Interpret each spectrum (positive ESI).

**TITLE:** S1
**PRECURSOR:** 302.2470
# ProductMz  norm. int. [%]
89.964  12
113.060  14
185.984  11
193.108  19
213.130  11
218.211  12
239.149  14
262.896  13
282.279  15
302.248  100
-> Tentative composition C18H33NNaO+. This ion alone may not settle the call. Some main peaks are unassigned, so the spectrum may be mixed. Eluted at 204 s.

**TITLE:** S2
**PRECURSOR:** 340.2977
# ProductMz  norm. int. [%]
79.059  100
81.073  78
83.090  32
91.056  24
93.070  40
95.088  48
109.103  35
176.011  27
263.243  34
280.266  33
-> By mass alone: 93.070 C7H9+. Eluted at 203 s.

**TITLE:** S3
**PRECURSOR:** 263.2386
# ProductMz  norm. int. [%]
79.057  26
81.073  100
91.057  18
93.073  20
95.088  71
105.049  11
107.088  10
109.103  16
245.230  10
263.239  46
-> Ion formula C18H31O+; adduct and structure open. Some main peaks are unassigned, so the spectrum may be mixed. Eluted at 204 s.

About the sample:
Mass spectrometer: maXis
Preparation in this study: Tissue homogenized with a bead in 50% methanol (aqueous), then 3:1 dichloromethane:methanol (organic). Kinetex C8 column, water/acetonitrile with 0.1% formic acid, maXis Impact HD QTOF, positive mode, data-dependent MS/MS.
Run details: run type: pooled QC
Data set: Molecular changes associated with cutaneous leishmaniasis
Tags: Leishmania major, cutaneous leishmaniasis, footpads, cell culture, parasite
